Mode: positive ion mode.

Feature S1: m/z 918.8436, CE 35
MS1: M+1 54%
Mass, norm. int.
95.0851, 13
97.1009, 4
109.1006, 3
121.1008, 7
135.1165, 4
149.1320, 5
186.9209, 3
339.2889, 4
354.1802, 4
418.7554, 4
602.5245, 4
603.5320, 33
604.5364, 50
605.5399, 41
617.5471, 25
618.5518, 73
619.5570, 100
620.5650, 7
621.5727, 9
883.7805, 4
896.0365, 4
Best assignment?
The ion is C58H112NO6+. Retention time: 13.3 min.

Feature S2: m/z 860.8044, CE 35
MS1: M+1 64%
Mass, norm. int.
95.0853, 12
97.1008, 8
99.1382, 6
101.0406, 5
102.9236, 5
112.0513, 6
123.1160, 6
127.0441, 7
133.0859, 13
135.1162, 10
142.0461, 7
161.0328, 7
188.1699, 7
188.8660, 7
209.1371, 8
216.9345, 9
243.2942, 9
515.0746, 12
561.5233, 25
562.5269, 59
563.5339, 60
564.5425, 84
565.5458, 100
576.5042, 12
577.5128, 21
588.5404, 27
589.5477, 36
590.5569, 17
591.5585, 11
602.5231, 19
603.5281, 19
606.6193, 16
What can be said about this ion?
The ion is C55H106NO5+. Retention time: 13.3 min.

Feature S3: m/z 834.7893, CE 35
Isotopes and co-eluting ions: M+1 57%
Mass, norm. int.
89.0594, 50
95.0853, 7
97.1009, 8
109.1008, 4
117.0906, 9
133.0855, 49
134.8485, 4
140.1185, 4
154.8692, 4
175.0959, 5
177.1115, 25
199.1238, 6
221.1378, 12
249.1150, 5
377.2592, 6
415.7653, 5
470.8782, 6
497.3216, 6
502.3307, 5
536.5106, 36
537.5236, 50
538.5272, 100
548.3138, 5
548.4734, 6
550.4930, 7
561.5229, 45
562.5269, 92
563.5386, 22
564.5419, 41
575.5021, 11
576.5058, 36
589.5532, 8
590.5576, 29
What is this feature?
The ion is C53H104NO5+. Retention time: 13.3 min.

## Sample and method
Species: Homo sapiens
Instrument: Obitrap ID-X Tribrid
Sample metadata: method: reversed-phase C18, positive ESI, lipidomics; time: 2-10 days (fresh, pre-placement); material: tibial bone; decomposition stage: Fresh; clinical group: deceased body donor
Dataset: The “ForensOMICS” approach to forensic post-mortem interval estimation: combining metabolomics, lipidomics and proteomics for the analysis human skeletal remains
